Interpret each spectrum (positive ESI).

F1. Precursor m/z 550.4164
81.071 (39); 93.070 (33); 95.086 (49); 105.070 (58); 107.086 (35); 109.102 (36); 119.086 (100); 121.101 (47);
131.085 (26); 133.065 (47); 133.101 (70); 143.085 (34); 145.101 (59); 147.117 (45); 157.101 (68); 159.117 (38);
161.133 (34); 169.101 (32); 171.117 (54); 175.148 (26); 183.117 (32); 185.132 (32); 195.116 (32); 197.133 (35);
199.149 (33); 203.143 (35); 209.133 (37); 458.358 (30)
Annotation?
Low-mass fragments fit 171.117 C13H15+, 169.101 C13H13+, 161.133 C12H17+, 159.117 C12H15+, 157.101 C12H13+, 147.117 C11H15+, 145.101 C11H13+, 143.085 C11H11+, 133.101 C10H13+, 131.085 C10H11+, 121.101 C9H13+, 119.086 C9H11+, 109.102 C8H13+, 107.086 C8H11+, 105.070 C8H9+, 95.086 C7H11+, 93.070 C7H9+. No formula scored well. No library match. tR 761 s.

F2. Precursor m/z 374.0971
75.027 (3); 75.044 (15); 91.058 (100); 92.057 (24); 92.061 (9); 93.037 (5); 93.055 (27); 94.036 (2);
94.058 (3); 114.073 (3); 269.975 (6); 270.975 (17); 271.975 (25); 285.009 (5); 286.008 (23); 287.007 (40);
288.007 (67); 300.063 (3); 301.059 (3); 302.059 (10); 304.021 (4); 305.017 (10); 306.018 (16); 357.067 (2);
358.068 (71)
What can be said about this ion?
Low-mass fragments fit 93.055 C3H9O3+, 75.044 C3H7O2+. No formula scored well. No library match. tR 668 s.

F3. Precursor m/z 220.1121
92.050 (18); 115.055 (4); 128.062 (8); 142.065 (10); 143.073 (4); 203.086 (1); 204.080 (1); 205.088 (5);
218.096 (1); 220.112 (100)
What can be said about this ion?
Tentatively N-phenyl-2H-naphthalen-1-imine, C1=Cc2ccccc2C(=Nc2ccccc2)C1 or a related isomer (C16H13N, [M+H]+). (p = 0.51). tR 889 s.
Assigned peaks: 220.112: C16H14N+ (precursor); 205.088: C15H11N+•; 204.080: C15H10N+; 203.086: C16H11+; 143.073: C10H9N+•; 142.065: C10H8N+; 128.062: C10H8+•; 115.055: C9H7+; 92.050: C6H6N+
Candidates for C16H13N [M+H]+, with the chance of each: 0.41 N-phenyl-2H-naphthalen-1-imine, C1=Cc2ccccc2C(=Nc2ccccc2)C1; 0.06 N-phenyl-1H-naphthalen-2-imine, C1=Cc2ccccc2CC1=Nc1ccccc1; 0.53 none of these

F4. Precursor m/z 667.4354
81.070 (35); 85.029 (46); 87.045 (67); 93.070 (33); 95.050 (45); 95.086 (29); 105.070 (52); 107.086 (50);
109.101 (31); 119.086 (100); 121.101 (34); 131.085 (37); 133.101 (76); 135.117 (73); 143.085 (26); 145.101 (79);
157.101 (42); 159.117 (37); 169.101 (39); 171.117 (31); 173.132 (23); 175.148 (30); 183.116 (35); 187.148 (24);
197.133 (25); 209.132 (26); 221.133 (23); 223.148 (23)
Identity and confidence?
Ranked ion formulas (unconfirmed): C44H59O5+ 0.65. Top candidate: [M+H]+ of C44H58O5. Under C44H59O5+: assigned ions: 223.148 C17H19+, 221.133 C17H17+, 197.133 C15H17+, 187.148 C14H19+, 183.116 C14H15+, 175.148 C13H19+, 173.132 C13H17+, 171.117 C13H15+, 169.101 C13H13+, 159.117 C12H15+, 157.101 C12H13+, 145.101 C11H13+, 143.085 C11H11+, 135.117 C10H15+, 133.101 C10H13+, 131.085 C10H11+, 121.101 C9H13+, 119.086 C9H11+, 109.101 C8H13+, 107.086 C8H11+, 105.070 C8H9+, 95.086 C7H11+, 95.050 C6H7O+, 93.070 C7H9+, 87.045 C4H7O2+, 85.029 C4H5O2+, 81.070 C6H9+. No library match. tR 675 s.

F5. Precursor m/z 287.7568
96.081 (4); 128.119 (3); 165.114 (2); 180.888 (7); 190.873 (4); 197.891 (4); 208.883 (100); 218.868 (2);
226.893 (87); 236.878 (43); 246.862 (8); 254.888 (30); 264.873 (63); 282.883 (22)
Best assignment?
Likely inorganic or metal-containing ion. (p = 0.65). tR 787 s.

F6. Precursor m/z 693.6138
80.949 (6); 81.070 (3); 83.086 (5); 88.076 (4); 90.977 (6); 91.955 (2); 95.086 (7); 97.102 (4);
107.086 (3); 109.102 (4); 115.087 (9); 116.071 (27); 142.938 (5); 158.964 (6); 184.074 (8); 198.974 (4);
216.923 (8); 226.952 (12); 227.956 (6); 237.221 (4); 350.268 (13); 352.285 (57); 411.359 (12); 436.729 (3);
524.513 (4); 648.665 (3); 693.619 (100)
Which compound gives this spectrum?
Tentative composition C42H81N2O5+. This spectrum alone may not be enough to confirm it. (p = 0.68). tR 784 s.
Assigned peaks: 693.619: C42H81N2O5+ (precursor); 411.359: C24H47N2O3+; 352.285: C21H38NO3+; 237.221: C16H29O+; 184.074: C9H12O4+•; 116.071: C5H10NO2+; 115.087: C5H11N2O+; 109.102: C8H13+; 107.086: C8H11+; 97.102: C7H13+; 95.086: C7H11+; 88.076: C4H10NO+; 83.086: C6H11+; 81.070: C6H9+
Candidates for C42H80N2O5 [M+H]+, with the chance of each: 0.04 CCCCCCCCC=CCCCCCCCC(=O)OC(CCCCCCCCCC)CCCCCCCC(=O)NC(CCCN)C(=O)O; 0.04 CCCCCCCCCCCCCCCC(CC(=O)NC(CCCN)C(=O)O)OC(=O)CCCCCCCCCC1CC1CCCCCC; 0.03 CCCCCCCCCC=CCCCCCCCC(=O)OC(CCCCCCCCC)CCCCCCCC(=O)NC(CCCN)C(=O)O; 0.89 none of these

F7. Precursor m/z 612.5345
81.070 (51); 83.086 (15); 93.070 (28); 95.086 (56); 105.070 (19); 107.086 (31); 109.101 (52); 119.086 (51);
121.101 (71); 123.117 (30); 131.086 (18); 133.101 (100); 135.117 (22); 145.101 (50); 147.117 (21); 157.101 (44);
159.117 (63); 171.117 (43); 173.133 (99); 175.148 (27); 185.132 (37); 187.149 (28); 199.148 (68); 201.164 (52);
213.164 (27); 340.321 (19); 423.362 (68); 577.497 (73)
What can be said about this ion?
Tentative composition C40H70NO3+. (p = 0.65). tR 763 s.
Assigned peaks: 423.362: C30H47O+; 340.321: C21H42NO2+; 213.164: C16H21+; 201.164: C15H21+; 199.148: C15H19+; 187.149: C14H19+; 185.132: C14H17+; 175.148: C13H19+; 173.133: C13H17+; 171.117: C13H15+; 159.117: C12H15+; 157.101: C12H13+; 147.117: C11H15+; 145.101: C11H13+; 135.117: C10H15+; 133.101: C10H13+; 131.086: C10H11+; 123.117: C9H15+; 121.101: C9H13+; 119.086: C9H11+; 109.101: C8H13+; 107.086: C8H11+; 105.070: C8H9+; 95.086: C7H11+; 93.070: C7H9+; 83.086: C6H11+; 81.070: C6H9+

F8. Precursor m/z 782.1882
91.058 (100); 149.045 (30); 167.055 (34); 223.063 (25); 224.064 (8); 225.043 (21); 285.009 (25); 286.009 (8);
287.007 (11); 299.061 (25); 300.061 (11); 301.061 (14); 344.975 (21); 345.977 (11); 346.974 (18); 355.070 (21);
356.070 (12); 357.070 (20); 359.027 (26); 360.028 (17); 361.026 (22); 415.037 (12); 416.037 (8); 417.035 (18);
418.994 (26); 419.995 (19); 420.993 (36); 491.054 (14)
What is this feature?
Low-mass fragments fit 149.045 C5H9O5+. No formula scored well. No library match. tR 665 s.

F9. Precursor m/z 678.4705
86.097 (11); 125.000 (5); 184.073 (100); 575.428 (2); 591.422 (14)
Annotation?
Likely formula C35H68NO9P ([M+H]+, ion C35H69NO9P+). Likely class: Glycerophospholipids. (p = 0.81). tR 784 s.
Assigned peaks: 184.073: C5H15NO4P+; 125.000: C2H6O4P+; 86.097: C5H12N+

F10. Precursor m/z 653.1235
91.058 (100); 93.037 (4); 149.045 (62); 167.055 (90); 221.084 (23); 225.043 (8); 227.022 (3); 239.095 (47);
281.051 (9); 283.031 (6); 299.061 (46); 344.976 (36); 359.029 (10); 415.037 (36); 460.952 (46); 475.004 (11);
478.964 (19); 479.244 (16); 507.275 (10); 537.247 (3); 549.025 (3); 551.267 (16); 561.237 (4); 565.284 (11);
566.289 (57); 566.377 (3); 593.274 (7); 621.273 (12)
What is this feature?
Likely siloxane background ion. (p = 0.95). tR 690 s.

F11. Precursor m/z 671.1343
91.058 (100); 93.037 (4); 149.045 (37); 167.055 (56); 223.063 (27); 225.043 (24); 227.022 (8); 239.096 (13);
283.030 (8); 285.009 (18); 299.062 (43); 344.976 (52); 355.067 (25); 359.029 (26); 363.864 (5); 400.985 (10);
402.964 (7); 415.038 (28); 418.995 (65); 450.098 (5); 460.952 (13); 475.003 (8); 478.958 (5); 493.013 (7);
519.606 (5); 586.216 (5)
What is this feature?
Likely siloxane background ion. (p = 0.95). tR 692 s.

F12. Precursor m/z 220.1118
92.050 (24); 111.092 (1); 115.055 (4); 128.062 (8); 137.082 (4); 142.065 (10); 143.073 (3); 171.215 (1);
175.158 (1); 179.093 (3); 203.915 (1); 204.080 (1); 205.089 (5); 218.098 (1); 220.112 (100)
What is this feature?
Tentatively N-phenyl-2H-naphthalen-1-imine, C1=Cc2ccccc2C(=Nc2ccccc2)C1 or a related isomer (C16H13N, [M+H]+). (p = 0.51). tR 705 s.
Assigned peaks: 220.112: C16H14N+ (precursor); 205.089: C15H11N+•; 204.080: C15H10N+; 143.073: C10H9N+•; 142.065: C10H8N+; 128.062: C10H8+•; 115.055: C9H7+; 92.050: C6H6N+
Candidates for C16H13N [M+H]+, with the chance of each: 0.40 N-phenyl-2H-naphthalen-1-imine, C1=Cc2ccccc2C(=Nc2ccccc2)C1; 0.06 N-phenyl-1H-naphthalen-2-imine, C1=Cc2ccccc2CC1=Nc1ccccc1; 0.54 none of these

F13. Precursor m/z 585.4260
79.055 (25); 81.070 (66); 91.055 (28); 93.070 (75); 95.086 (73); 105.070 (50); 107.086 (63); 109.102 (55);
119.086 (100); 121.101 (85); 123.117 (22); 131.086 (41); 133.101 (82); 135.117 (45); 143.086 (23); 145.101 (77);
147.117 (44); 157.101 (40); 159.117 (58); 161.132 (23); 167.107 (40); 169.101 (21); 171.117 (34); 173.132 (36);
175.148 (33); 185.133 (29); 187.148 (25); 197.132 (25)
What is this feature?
Low-mass fragments fit 173.132 C13H17+, 171.117 C13H15+, 169.101 C13H13+, 161.132 C12H17+, 159.117 C12H15+, 157.101 C12H13+, 147.117 C11H15+, 145.101 C11H13+, 143.086 C11H11+, 135.117 C10H15+, 133.101 C10H13+, 131.086 C10H11+, 123.117 C9H15+, 121.101 C9H13+, 119.086 C9H11+, 109.102 C8H13+, 107.086 C8H11+, 105.070 C8H9+, 95.086 C7H11+, 93.070 C7H9+, 91.055 C7H7+, 81.070 C6H9+. No formula scored well. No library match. tR 707 s.

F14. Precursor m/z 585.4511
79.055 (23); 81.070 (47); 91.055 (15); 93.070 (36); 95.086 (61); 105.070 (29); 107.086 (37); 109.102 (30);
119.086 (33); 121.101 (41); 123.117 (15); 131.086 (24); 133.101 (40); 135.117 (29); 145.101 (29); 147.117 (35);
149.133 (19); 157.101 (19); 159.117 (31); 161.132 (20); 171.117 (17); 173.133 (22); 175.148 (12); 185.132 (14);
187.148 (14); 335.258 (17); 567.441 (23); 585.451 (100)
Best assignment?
Tentative composition C37H61O5+. tR 706 s.
Assigned peaks: 585.451: C37H61O5+ (precursor); 567.441: C37H59O4+; 335.258: C21H35O3+; 187.148: C14H19+; 185.132: C14H17+; 175.148: C13H19+; 173.133: C13H17+; 171.117: C13H15+; 161.132: C12H17+; 159.117: C12H15+; 157.101: C12H13+; 149.133: C11H17+; 147.117: C11H15+; 145.101: C11H13+; 135.117: C10H15+; 133.101: C10H13+; 131.086: C10H11+; 123.117: C9H15+; 121.101: C9H13+; 119.086: C9H11+; 109.102: C8H13+; 107.086: C8H11+; 105.070: C8H9+; 95.086: C7H11+; 93.070: C7H9+; 91.055: C7H7+; 81.070: C6H9+; 79.055: C6H7+

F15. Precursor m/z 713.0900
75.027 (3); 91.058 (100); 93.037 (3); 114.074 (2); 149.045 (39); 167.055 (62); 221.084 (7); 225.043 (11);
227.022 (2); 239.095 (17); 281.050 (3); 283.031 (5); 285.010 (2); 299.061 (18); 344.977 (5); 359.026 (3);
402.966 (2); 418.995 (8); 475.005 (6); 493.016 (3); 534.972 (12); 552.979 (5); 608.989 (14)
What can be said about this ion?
Likely siloxane background ion. (p = 0.95). tR 662 s.

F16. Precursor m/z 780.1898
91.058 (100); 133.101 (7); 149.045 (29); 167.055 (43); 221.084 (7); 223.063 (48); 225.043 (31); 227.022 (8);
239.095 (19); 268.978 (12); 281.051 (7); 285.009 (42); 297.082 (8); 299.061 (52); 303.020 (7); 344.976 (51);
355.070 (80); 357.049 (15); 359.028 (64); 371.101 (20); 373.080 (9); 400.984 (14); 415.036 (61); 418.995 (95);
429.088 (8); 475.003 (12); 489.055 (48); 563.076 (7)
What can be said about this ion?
Likely siloxane background ion. (p = 0.95). tR 665 s.

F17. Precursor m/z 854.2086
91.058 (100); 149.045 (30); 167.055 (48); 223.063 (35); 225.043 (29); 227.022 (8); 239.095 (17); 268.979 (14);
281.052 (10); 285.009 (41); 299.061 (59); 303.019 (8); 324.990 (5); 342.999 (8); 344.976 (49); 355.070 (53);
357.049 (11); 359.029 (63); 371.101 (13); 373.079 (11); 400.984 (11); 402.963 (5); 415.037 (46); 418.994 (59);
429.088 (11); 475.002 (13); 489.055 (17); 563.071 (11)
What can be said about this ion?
Likely siloxane background ion. (p = 0.95). tR 681 s.

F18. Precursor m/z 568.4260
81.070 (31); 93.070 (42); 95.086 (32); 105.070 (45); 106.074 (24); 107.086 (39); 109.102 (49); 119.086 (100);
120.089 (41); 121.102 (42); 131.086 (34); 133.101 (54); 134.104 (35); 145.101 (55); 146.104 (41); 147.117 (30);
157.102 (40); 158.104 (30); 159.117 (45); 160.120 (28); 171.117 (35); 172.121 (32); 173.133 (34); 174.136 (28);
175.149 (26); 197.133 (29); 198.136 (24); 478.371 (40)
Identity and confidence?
Low-mass fragments fit 171.117 C13H15+, 159.117 C12H15+, 157.102 C12H13+, 147.117 C11H15+, 145.101 C11H13+, 133.101 C10H13+, 131.086 C10H11+, 121.102 C9H13+, 119.086 C9H11+, 109.102 C8H13+, 107.086 C8H11+, 105.070 C8H9+, 95.086 C7H11+, 93.070 C7H9+, 81.070 C6H9+. No formula scored well. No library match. tR 714 s.

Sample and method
Source given for the study: environmental samples
Instrument: Q Exactive
Preparation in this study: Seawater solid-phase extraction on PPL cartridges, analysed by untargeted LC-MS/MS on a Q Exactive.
Extract: PPL solid-phase extraction
Material: coastal sea water DOM
Data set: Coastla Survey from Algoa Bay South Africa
